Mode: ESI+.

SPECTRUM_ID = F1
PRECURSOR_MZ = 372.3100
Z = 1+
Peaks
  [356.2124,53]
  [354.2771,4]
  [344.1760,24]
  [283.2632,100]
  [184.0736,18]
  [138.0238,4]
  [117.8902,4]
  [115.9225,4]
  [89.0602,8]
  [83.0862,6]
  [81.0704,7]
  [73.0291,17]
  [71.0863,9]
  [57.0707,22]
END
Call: Best ion formula, uncertain: C21H42NO4+. This scan alone may not settle the call. Retention time: 9.5 min.
Peaks:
57.0707 = C4H9+
71.0863 = C5H11+
73.0291 = C3H5O2+
81.0704 = C6H9+
83.0862 = C6H11+
283.2632 = C18H35O2+ (loss of C3H7NO2)

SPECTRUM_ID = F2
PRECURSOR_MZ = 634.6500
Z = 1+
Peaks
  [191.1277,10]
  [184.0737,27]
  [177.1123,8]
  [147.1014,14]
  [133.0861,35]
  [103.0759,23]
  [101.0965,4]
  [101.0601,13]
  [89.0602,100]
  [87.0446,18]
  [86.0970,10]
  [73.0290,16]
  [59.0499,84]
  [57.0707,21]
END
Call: By mass alone: 89.0602 C4H9O2+, 87.0446 C4H7O2+, 86.0970 C5H12N+, 73.0290 C3H5O2+, 59.0499 C3H7O+, 57.0707 C4H9+. Possible markers: 89.0602 (polyethylene glycol unit). Retention time: 9.5 min.

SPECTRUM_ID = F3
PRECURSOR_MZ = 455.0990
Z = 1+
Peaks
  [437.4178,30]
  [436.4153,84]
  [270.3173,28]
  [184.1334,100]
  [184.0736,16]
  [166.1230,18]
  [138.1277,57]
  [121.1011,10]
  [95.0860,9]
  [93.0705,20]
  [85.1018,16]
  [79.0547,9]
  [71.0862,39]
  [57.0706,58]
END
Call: By mass alone: 95.0860 C7H11+, 93.0705 C7H9+, 85.1018 C6H13+, 79.0547 C6H7+, 71.0862 C5H11+, 57.0706 C4H9+. Retention time: 9.5 min.

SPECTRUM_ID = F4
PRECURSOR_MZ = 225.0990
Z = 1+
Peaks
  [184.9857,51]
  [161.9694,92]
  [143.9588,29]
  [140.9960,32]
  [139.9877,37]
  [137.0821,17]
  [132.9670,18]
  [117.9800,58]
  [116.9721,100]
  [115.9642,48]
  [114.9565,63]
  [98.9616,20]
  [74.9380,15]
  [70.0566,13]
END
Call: Reads as inorganic or metal-containing ion. This scan alone may not settle the call. Retention time: 9.5 min.

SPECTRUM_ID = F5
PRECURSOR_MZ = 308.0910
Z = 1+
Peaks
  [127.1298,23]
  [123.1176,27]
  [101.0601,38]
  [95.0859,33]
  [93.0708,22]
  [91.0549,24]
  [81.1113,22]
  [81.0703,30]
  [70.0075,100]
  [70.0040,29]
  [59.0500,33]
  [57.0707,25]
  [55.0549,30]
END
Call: Best ion formula, uncertain: C18H14NO4+. This scan alone may not settle the call. Retention time: 9.5 min.

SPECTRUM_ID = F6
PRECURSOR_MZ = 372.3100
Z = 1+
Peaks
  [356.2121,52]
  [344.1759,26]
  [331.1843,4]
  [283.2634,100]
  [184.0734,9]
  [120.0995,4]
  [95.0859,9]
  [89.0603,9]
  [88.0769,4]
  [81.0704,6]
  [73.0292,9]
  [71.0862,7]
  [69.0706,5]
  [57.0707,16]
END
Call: Best ion formula, uncertain: C21H42NO4+. This scan alone may not settle the call. Retention time: 9.5 min.
Peaks:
57.0707 = C4H9+
69.0706 = C5H9+
71.0862 = C5H11+
73.0292 = C3H5O2+
81.0704 = C6H9+
95.0859 = C7H11+
283.2634 = C18H35O2+ (loss of C3H7NO2)

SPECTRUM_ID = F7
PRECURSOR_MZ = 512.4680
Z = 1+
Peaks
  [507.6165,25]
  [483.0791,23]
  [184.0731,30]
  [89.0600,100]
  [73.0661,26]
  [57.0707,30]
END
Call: Best ion formula, uncertain: C31H62NO4+. This scan alone may not settle the call. Retention time: 9.5 min.
Peaks:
57.0707 = C4H9+
73.0661 = C4H9O+

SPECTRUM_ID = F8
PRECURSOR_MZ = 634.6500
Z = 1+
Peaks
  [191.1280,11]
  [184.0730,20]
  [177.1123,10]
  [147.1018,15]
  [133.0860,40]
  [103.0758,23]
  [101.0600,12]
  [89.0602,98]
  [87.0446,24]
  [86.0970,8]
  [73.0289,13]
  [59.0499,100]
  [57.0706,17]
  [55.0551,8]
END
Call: By mass alone: 89.0602 C4H9O2+, 87.0446 C4H7O2+, 86.0970 C5H12N+, 73.0289 C3H5O2+, 59.0499 C3H7O+, 57.0706 C4H9+, 55.0551 C4H7+. Possible markers: 89.0602 (polyethylene glycol unit). Retention time: 9.5 min.

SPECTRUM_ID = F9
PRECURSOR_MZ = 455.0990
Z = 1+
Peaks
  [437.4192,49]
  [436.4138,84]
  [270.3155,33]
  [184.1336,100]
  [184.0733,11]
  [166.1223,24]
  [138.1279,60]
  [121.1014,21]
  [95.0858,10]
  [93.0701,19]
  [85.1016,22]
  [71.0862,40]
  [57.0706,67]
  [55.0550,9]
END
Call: By mass alone: 138.1279 C9H16N+, 121.1014 C9H13+, 95.0858 C7H11+, 93.0701 C7H9+, 85.1016 C6H13+, 71.0862 C5H11+, 57.0706 C4H9+, 55.0550 C4H7+. Retention time: 9.5 min.

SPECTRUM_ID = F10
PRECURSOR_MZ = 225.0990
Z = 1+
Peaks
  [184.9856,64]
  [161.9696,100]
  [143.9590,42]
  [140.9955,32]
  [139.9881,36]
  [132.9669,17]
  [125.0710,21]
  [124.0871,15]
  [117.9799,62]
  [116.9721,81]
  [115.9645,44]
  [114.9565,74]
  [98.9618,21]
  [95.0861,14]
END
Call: Reads as inorganic or metal-containing ion. This scan alone may not settle the call. Retention time: 9.5 min.

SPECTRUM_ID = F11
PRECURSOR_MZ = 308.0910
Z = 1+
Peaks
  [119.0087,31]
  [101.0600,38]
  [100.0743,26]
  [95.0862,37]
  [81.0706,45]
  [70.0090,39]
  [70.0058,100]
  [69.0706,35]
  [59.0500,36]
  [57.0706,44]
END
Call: Best ion formula, uncertain: C18H14NO4+. This scan alone may not settle the call. Retention time: 9.5 min.

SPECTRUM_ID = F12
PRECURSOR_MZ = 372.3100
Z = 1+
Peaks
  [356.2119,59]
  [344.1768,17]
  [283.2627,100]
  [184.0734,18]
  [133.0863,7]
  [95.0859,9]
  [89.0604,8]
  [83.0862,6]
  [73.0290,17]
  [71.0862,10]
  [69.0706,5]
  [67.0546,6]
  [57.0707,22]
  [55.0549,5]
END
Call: Best ion formula, uncertain: C21H42NO4+. Retention time: 9.5 min.
Peaks:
55.0549 = C4H7+
57.0707 = C4H9+
67.0546 = C5H7+
69.0706 = C5H9+
71.0862 = C5H11+
73.0290 = C3H5O2+
83.0862 = C6H11+
95.0859 = C7H11+
283.2627 = C18H35O2+ (loss of C3H7NO2)

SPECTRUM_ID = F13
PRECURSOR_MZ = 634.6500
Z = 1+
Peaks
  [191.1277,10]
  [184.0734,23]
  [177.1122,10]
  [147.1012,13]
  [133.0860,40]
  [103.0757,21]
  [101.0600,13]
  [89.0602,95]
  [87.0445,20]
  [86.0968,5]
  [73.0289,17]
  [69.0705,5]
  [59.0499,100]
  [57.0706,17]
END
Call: By mass alone: 89.0602 C4H9O2+, 87.0445 C4H7O2+, 73.0289 C3H5O2+, 59.0499 C3H7O+, 57.0706 C4H9+. Possible markers: 89.0602 (polyethylene glycol unit). Retention time: 9.5 min.

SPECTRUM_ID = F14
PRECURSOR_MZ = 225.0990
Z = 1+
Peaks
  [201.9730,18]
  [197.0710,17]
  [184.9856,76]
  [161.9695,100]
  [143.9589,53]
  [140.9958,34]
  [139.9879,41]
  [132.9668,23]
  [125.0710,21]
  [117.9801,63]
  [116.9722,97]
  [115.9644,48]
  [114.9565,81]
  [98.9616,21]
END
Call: Reads as inorganic or metal-containing ion. This scan alone may not settle the call. Retention time: 9.5 min.

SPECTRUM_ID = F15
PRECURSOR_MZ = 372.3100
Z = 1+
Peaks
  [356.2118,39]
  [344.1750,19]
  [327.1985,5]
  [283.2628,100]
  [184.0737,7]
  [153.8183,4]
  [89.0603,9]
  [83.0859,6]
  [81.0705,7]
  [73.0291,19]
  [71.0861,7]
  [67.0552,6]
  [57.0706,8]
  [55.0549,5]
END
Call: Best ion formula, uncertain: C21H42NO4+. This scan alone may not settle the call. Retention time: 9.5 min.
Peaks:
55.0549 = C4H7+
57.0706 = C4H9+
67.0552 = C5H7+
71.0861 = C5H11+
73.0291 = C3H5O2+
81.0705 = C6H9+
83.0859 = C6H11+
283.2628 = C18H35O2+ (loss of C3H7NO2)

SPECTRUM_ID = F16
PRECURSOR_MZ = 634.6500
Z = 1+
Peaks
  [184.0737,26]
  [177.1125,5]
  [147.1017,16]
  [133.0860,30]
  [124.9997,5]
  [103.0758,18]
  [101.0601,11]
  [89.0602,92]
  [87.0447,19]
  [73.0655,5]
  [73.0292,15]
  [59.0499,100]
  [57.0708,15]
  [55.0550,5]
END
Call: By mass alone: 89.0602 C4H9O2+, 87.0447 C4H7O2+, 73.0292 C3H5O2+, 59.0499 C3H7O+, 57.0708 C4H9+. Possible markers: 89.0602 (polyethylene glycol unit). Retention time: 9.5 min.

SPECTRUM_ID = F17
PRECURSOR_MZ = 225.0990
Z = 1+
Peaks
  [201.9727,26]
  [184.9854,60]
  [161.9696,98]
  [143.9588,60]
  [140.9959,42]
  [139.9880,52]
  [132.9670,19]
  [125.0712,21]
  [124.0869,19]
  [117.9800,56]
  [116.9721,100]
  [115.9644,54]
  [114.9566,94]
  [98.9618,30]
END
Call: Reads as inorganic or metal-containing ion. This scan alone may not settle the call. Retention time: 9.5 min.

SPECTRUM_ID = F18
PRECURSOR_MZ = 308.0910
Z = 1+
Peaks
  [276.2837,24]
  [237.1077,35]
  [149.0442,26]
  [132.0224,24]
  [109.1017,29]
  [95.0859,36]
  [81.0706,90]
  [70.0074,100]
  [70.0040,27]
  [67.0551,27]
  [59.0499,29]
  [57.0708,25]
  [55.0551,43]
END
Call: Best ion formula, uncertain: C18H14NO4+. This scan alone may not settle the call. Retention time: 9.6 min.

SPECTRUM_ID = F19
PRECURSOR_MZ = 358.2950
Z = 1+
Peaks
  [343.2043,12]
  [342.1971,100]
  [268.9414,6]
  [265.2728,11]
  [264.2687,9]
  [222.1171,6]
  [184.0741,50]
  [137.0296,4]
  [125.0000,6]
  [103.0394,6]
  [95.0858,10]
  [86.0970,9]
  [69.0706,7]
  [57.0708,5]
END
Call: By mass alone: 103.0394 C4H7O3+, 95.0858 C7H11+, 86.0970 C5H12N+, 69.0706 C5H9+, 57.0708 C4H9+. Retention time: 9.6 min.

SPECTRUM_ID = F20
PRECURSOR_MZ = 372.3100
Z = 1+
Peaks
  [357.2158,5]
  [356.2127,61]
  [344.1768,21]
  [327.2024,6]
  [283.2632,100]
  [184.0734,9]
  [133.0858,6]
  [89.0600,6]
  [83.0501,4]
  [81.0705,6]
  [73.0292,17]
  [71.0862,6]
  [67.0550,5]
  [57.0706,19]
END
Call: Best ion formula, uncertain: C21H42NO4+. This scan alone may not settle the call. Retention time: 9.6 min.
Peaks:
57.0706 = C4H9+
67.0550 = C5H7+
71.0862 = C5H11+
73.0292 = C3H5O2+
81.0705 = C6H9+
83.0501 = C5H7O+
283.2632 = C18H35O2+ (loss of C3H7NO2)

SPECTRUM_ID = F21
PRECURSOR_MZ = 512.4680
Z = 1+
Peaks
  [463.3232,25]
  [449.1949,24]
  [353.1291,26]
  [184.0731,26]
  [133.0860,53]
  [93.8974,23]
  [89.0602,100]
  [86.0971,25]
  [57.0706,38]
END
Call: Best ion formula, uncertain: C31H62NO4+. This scan alone may not settle the call. Retention time: 9.6 min.
Peaks:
57.0706 = C4H9+
86.0971 = C5H12N+

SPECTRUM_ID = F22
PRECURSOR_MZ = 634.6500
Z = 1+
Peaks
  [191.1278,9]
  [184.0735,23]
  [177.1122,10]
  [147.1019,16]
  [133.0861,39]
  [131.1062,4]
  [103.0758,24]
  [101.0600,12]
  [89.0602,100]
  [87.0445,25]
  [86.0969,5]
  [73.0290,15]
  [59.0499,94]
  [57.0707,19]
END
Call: By mass alone: 89.0602 C4H9O2+, 87.0445 C4H7O2+, 73.0290 C3H5O2+, 59.0499 C3H7O+, 57.0707 C4H9+. Possible markers: 89.0602 (polyethylene glycol unit). Retention time: 9.6 min.

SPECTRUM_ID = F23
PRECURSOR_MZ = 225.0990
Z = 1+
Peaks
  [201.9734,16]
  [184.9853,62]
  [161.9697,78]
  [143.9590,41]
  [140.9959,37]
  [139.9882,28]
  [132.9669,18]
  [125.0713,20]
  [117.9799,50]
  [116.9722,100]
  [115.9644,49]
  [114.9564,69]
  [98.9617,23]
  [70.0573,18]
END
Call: Reads as inorganic or metal-containing ion. This scan alone may not settle the call. Retention time: 9.6 min.

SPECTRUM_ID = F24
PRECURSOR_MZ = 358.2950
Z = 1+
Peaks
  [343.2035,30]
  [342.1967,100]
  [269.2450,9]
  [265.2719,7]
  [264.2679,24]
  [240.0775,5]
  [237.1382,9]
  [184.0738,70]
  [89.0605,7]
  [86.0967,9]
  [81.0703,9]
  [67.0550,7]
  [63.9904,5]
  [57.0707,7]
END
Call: By mass alone: 89.0605 C4H9O2+, 86.0967 C5H12N+, 81.0703 C6H9+, 67.0550 C5H7+, 57.0707 C4H9+. Retention time: 9.6 min.

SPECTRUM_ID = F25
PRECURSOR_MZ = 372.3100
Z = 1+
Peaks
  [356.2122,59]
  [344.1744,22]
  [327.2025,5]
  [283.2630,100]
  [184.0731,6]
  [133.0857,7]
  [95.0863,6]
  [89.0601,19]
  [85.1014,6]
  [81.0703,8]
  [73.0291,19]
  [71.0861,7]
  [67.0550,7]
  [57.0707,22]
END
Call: Best ion formula, uncertain: C21H42NO4+. This scan alone may not settle the call. Retention time: 9.6 min.
Peaks:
57.0707 = C4H9+
67.0550 = C5H7+
71.0861 = C5H11+
73.0291 = C3H5O2+
81.0703 = C6H9+
85.1014 = C6H13+
95.0863 = C7H11+
283.2630 = C18H35O2+ (loss of C3H7NO2)

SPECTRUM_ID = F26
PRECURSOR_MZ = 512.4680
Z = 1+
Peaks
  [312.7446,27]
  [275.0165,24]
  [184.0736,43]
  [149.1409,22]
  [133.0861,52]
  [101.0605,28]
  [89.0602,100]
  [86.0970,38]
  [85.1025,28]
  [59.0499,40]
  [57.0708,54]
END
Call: By mass alone: 149.1409 C5H17N4O+, 89.0602 C4H9O2+, 86.0970 C5H12N+, 85.1025 C6H13+, 59.0499 C3H7O+, 57.0708 C4H9+. Possible markers: 89.0602 (polyethylene glycol unit). Retention time: 9.6 min.

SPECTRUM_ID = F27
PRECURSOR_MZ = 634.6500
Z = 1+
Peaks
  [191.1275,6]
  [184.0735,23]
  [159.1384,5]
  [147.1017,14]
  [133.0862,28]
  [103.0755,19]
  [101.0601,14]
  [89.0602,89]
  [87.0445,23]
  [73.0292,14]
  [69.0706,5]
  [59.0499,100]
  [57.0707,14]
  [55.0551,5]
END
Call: By mass alone: 89.0602 C4H9O2+, 87.0445 C4H7O2+, 73.0292 C3H5O2+, 59.0499 C3H7O+, 57.0707 C4H9+. Possible markers: 89.0602 (polyethylene glycol unit). Retention time: 9.6 min.

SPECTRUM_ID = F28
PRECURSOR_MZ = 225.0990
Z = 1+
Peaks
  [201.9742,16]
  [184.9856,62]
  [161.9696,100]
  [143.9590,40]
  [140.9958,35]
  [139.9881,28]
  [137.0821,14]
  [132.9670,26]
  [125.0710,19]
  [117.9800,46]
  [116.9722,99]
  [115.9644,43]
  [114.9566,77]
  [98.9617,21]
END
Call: Reads as inorganic or metal-containing ion. This scan alone may not settle the call. Retention time: 9.6 min.

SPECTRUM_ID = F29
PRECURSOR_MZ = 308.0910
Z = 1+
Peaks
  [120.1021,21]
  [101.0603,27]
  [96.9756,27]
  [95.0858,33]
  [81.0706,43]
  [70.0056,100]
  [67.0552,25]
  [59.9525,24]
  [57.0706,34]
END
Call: Best ion formula, uncertain: C18H14NO4+. This scan alone may not settle the call. Retention time: 9.6 min.

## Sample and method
Organism: Papio
Instrument: Q Exactive
Preparation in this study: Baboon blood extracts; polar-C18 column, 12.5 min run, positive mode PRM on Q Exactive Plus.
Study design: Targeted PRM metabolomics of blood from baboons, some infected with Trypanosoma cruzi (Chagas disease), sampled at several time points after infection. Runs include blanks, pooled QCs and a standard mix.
Material: blood
Method: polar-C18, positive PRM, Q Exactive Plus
Title: Massive UTEP BB Pos PRM 04192019
